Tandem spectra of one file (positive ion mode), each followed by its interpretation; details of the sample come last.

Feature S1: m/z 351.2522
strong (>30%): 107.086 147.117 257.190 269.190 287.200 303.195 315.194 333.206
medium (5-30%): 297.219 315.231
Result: Tentative composition C21H35O4+. RT = 4.0 min.
Chance of each structure for C21H34O4 [M+H]+: 3alpha,20alpha,21-Trihydroxy-5beta-pregnane-11-one, CC12CC(=O)C3C(CCC4CC(O)CCC43C)C1CCC2C(O)CO (0.13); Pregnanetriolone, CC(O)C1(O)CCC2C3CCC4CC(O)CCC4(C)C3C(=O)CC21C (0.06); not listed (0.81)
Assigned peaks: 107.086 C8H11+; 147.117 C11H15+; 257.190 C18H25O+ (C3H10O3 lost); 269.190 C19H25O+ (C2H10O3 lost); 287.200 C19H27O2+ (C2H8O2 lost); 303.195 C19H27O3+ (C2H8O lost)

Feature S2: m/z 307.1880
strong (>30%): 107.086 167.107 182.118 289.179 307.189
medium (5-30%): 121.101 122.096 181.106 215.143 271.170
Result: Fragments with one fitting formula: 122.096 C8H12N+, 121.101 C9H13+, 107.086 C8H11+. RT = 3.8 min

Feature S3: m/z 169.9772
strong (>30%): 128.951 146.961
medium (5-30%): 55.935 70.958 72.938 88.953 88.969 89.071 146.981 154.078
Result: Likely inorganic or metal-containing ion. RT = 3.7 min

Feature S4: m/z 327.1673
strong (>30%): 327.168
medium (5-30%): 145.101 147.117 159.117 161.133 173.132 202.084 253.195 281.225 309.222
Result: Tentative composition C17H24N2NaO3+. A better scan would help confirm this. RT = 3.9 min.
Assigned peaks: 145.101 C11H13+; 147.117 C11H15+; 159.117 C12H15+; 161.133 C12H17+; 173.132 C13H17+; 202.084 C10H13NNaO2+; 327.168 C17H24N2NaO3+ precursor

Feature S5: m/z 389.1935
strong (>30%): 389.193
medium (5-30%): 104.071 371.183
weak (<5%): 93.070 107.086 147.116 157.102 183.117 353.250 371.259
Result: Tentative composition C20H30NaO6+. RT = 3.8 min.
Assigned peaks: 93.070 C7H9+; 107.086 C8H11+; 147.116 C11H15+; 157.102 C12H13+; 183.117 C14H15+; 371.183 C20H28NaO5+ (H2O lost); 389.193 C20H30NaO6+ precursor

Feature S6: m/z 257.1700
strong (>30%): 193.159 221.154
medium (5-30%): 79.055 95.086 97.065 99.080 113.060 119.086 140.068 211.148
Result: Fragments with one fitting formula: 99.080 C6H11O+, 97.065 C6H9O+, 95.086 C7H11+, 79.055 C6H7+. RT = 3.7 min

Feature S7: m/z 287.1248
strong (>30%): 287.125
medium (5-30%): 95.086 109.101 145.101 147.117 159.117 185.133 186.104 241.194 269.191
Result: Likely formula C15H20O4 ([M+Na]+, ion C15H20NaO4+). RT = 4.0 min.
Assigned peaks: 95.086 C7H11+; 109.101 C8H13+; 145.101 C11H13+; 147.117 C11H15+; 159.117 C12H15+; 185.133 C14H17+; 186.104 C13H14O+•; 287.125 C15H20NaO4+ precursor

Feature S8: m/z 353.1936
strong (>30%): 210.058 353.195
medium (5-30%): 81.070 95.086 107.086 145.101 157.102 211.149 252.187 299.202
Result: Fragments with one fitting formula: 157.102 C12H13+, 145.101 C11H13+, 107.086 C8H11+, 95.086 C7H11+, 81.070 C6H9+. RT = 3.9 min

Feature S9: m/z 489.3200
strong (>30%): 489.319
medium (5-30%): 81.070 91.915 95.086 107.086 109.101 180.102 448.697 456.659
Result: Tentative composition C29H45O6+. RT = 3.9 min.
Chance of each structure for C29H44O6 [M+H]+: CC(=O)OC1CC2(C)C(CC1O)C(=O)C=C1C2CCC2(C)C1CC1OC(CCC(C)(C)O)C(C)C12 (0.12); not listed (0.88)
Assigned peaks: 81.070 C6H9+; 95.086 C7H11+; 107.086 C8H11+; 109.101 C8H13+; 489.319 C29H45O6+ precursor

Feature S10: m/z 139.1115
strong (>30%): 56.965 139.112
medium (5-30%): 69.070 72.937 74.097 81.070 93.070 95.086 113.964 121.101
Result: The ion is C9H15O+. Much of the strong signal is not assigned to this ion. RT = 3.7 min

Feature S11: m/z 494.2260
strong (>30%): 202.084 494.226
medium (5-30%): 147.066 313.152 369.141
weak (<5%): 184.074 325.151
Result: Tentative composition C25H33N3NaO6+. Another ion of the same compound would help confirm this. RT = 3.8 min.
Assigned peaks: 147.066 C6H11O4+; 202.084 C10H13NNaO2+; 313.152 C16H22N2NaO3+; 369.141 C18H22N2NaO5+; 494.226 C25H33N3NaO6+ precursor

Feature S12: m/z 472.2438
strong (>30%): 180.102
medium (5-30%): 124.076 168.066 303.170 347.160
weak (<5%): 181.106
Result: Tentative composition C25H34N3O6+. A better scan would help confirm this. RT = 3.7 min.
Assigned peaks: 124.076 C7H10NO+; 168.066 C8H10NO3+; 180.102 C10H14NO2+; 303.170 C17H23N2O3+; 347.160 C18H23N2O5+

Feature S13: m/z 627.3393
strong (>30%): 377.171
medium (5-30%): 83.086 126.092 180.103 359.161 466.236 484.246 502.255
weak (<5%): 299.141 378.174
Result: Tentative composition C33H47N4O8+. RT = 3.7 min.
Assigned peaks: 83.086 C6H11+; 126.092 C7H12NO+; 180.103 C10H14NO2+; 359.161 C19H23N2O5+; 377.171 C19H25N2O6+; 466.236 C28H34O6+•; 502.255 C26H36N3O7+

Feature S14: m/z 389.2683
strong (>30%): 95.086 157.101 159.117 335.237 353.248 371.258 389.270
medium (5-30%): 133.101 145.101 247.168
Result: [M+H-2H2O]+ of C24H40O6; probably CC(CCC(=O)O)C1CCC2C3C(O)C(O)C4CC(O)CCC4(C)C3CC(O)C12C or a near isomer. RT = 4.0 min.
Chance of each structure: 3beta,7alpha,12alpha-Trihydroxychol-5-en-24-oic Acid, CC(CCC(=O)O)C1CCC2C3C(O)C=C4CC(O)CCC4(C)C3CC(O)C12C as [M+H-H2O]+ (0.11); CC(CCC(=O)O)C1CCC2C3C(O)C(O)C4CC(O)CCC4(C)C3CC(O)C12C as [M+H-2H2O]+ (0.05); CC(CCC(=O)O)C1CCC2C3C(=O)C(O)C4CC(O)CCC4(C)C3CCC12C as [M+H-H2O]+ (0.04); not listed (0.80)
Assigned peaks: 95.086 C7H11+; 133.101 C10H13+; 145.101 C11H13+; 157.101 C12H13+; 159.117 C12H15+; 335.237 C24H31O+ (3 H2O lost); 353.248 C24H33O2+ (2 H2O lost); 371.258 C24H35O3+ (H2O lost); 389.270 C24H37O4+ precursor

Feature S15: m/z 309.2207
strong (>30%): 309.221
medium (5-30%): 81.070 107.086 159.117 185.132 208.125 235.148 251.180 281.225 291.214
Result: Tentative composition C22H29O+. RT = 4.0 min.
Assigned peaks: 81.070 C6H9+; 107.086 C8H11+; 159.117 C12H15+; 185.132 C14H17+; 208.125 C16H16+•; 235.148 C18H19+ (C4H10O lost); 251.180 C19H23+ (C3H6O lost); 309.221 C22H29O+ precursor

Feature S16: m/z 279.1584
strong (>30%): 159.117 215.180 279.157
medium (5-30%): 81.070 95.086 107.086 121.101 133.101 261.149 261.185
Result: The ion is C16H23O4+. A better scan would help confirm this. RT = 3.8 min.
Assigned peaks: 81.070 C6H9+; 95.086 C7H11+; 107.086 C8H11+; 121.101 C9H13+; 133.101 C10H13+; 159.117 C12H15+; 261.149 C16H21O3+ (H2O lost); 279.157 C16H23O4+ precursor

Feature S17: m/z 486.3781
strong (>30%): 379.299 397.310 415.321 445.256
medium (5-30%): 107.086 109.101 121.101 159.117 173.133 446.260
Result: Likely formula C27H48O6 ([M+NH4]+, ion C27H52NO6+). RT = 4.0 min.
Assigned peaks: 107.086 C8H11+; 109.101 C8H13+; 121.101 C9H13+; 159.117 C12H15+; 173.133 C13H17+; 397.310 C27H41O2+ (H11NO4 lost); 415.321 C27H43O3+ (H9NO3 lost)

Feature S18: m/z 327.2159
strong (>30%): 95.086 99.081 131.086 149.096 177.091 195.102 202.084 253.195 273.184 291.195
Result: Tentative composition C18H31O5+. A better scan would help confirm this. RT = 3.8 min.
Assigned peaks: 95.086 C7H11+; 99.081 C6H11O+; 131.086 C10H11+; 149.096 C10H13O+; 177.091 C11H13O2+; 195.102 C11H15O3+; 273.184 C18H25O2+ (3 H2O lost); 291.195 C18H27O3+ (2 H2O lost)

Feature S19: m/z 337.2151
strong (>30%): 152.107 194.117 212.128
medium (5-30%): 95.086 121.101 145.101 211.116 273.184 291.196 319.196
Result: Tentative composition C21H30NaO2+. Another ion of the same compound would help confirm this. RT = 3.7 min

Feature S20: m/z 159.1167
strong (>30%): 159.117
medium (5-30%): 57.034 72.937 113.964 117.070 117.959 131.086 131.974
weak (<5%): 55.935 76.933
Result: The ion is C12H15+. A better scan would help confirm this. RT = 3.8 min

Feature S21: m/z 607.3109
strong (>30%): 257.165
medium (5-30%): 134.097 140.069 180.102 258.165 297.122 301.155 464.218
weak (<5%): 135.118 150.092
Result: Likely formula C33H42N4O7 ([M+H]+, ion C33H43N4O7+). A better scan would help confirm this. RT = 3.9 min.
Assigned peaks: 134.097 C9H12N+; 135.118 C10H15+; 150.092 C9H12NO+; 180.102 C10H14NO2+; 257.165 C16H21N2O+; 297.122 C17H17N2O3+; 301.155 C17H21N2O3+; 464.218 C26H30N3O5+

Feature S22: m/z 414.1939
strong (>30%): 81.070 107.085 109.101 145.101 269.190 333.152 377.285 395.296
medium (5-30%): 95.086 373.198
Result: Likely formula C20H28O6S ([M+NH4]+, ion C20H32NO6S+). A better scan would help confirm this. RT = 3.7 min.
Assigned peaks: 81.070 C6H9+; 95.086 C7H11+; 107.085 C8H11+; 109.101 C8H13+; 145.101 C11H13+; 269.190 C19H25O+; 333.152 C19H25O3S+ (CH7NO3 lost)

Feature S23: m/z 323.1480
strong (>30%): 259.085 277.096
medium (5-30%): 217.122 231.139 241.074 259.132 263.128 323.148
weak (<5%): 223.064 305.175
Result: Tentative composition C17H23O6+. A better scan would help confirm this. Much of the strong signal is not assigned to this ion. RT = 3.7 min

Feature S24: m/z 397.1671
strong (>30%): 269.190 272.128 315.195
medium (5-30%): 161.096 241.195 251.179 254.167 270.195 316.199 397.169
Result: Unknown. RT = 3.9 min

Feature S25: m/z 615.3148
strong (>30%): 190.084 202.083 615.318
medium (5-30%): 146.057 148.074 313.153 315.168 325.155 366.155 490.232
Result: [M+Na]+ of C33H44N4O6; best candidate, uncertain: Urobilinogen, CCC1=C(C)C(Cc2[nH]c(Cc3[nH]c(CC4NC(=O)C(C)=C4CC)c(C)c3CCC(=O)O)c(CCC(=O)O)c2C)NC1=O. Likely class: Tetrapyrroles and derivatives. RT = 3.8 min.
Chance of each structure for C33H44N4O6 [M+Na]+: Urobilinogen, CCC1=C(C)C(Cc2[nH]c(Cc3[nH]c(CC4NC(=O)C(C)=C4CC)c(C)c3CCC(=O)O)c(CCC(=O)O)c2C)NC1=O (0.69); CCC1=C(C)C(Cc2[nH]c(Cc3[nH]c(CC4NC(=O)C(CC)=C4C)c(C)c3CCC(=O)O)c(CCC(=O)O)c2C)NC1=O (0.08); not listed (0.23)
Assigned peaks: 146.057 C7H9NNaO+; 148.074 C7H11NNaO+; 190.084 C9H13NNaO2+; 202.083 C10H13NNaO2+; 313.153 C16H22N2NaO3+; 315.168 C16H24N2NaO3+; 325.155 C19H21N2O3+; 615.318 C33H44N4NaO6+ precursor

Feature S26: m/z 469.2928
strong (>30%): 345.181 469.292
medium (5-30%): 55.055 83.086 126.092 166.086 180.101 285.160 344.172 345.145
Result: Fragments with one fitting formula: 126.092 C7H12NO+, 83.086 C6H11+, 55.055 C4H7+. RT = 3.8 min

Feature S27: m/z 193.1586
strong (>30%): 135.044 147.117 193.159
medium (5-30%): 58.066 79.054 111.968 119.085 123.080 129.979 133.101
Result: The ion is C13H21O+. RT = 3.8 min.
Assigned peaks: 79.054 C6H7+; 119.085 C9H11+ (C4H10O lost); 123.080 C8H11O+ (C5H10 lost); 133.101 C10H13+ (C3H8O lost); 147.117 C11H15+ (C2H6O lost); 193.159 C13H21O+ precursor

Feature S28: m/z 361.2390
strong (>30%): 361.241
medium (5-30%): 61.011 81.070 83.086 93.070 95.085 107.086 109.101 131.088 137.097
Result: Ranked ion formulas (unconfirmed): C19H37O4S+ (96% of fragment height). Top candidate: [M+H]+ of C19H36O4S. If C19H37O4S+: fragments: 137.097 C9H13O+, 131.088 C7H15S+, 109.101 C8H13+, 107.086 C8H11+, 95.085 C7H11+, 93.070 C7H9+, 83.086 C6H11+, 81.070 C6H9+, 61.011 C2H5S+. RT = 3.9 min

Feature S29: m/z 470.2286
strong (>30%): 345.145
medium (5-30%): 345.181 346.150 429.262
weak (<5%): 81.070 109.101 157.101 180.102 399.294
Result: Ranked ion formulas (unconfirmed): C25H32N3O6+ (72% of fragment height). RT = 4.0 min

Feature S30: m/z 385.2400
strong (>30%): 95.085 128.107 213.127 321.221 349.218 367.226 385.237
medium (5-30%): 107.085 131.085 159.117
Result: Mass differences fit 2 H2O to 349.218. Fragments with one fitting formula: 159.117 C12H15+, 131.085 C10H11+, 128.107 C7H14NO+, 107.085 C8H11+, 95.085 C7H11+. RT = 3.8 min

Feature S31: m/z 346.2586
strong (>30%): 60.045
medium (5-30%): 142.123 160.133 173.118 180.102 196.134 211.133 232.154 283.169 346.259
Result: Tentative composition C18H36NO5+. A better scan would help confirm this. RT = 3.7 min.
Assigned peaks: 60.045 C2H6NO+; 142.123 C8H16NO+; 160.133 C8H18NO2+; 180.102 C10H14NO2+; 232.154 C11H22NO4+; 346.259 C18H36NO5+ precursor

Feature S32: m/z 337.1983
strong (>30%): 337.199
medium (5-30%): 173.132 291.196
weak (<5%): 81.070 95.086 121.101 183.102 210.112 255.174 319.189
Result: Mass differences fit H2O to 319.189. Fragments with one fitting formula: 173.132 C13H17+, 121.101 C9H13+, 95.086 C7H11+, 81.070 C6H9+. RT = 3.8 min

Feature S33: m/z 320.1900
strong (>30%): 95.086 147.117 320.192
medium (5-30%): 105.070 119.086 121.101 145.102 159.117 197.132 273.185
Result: Fragments with one fitting formula: 159.117 C12H15+, 147.117 C11H15+, 145.102 C11H13+, 121.101 C9H13+, 119.086 C9H11+, 105.070 C8H9+, 95.086 C7H11+. RT = 3.8 min

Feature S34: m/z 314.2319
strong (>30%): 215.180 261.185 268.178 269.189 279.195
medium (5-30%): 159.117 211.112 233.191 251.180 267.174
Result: Likely formula C17H28O4 ([M+NH4]+, ion C17H32NO4+). RT = 3.8 min.
Assigned peaks: 159.117 C12H15+; 215.180 C16H23+ (CH9NO4 lost); 233.191 C16H25O+ (CH7NO3 lost); 261.185 C17H25O2+ (2 H2O + NH3 lost); 279.195 C17H27O3+ (H2O + NH3 lost)

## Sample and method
Species: Rattus norvegicus
Instrument: Q Exactive
Preparation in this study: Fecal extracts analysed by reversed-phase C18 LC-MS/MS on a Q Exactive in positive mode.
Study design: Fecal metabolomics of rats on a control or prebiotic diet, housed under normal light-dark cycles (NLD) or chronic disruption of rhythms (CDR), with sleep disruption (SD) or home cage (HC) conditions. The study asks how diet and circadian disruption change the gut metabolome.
Setting: normal light-dark cycle
Treatment: prebiotic diet
Material: feces
Project: ONR Primary - Rat - fecal
Accession: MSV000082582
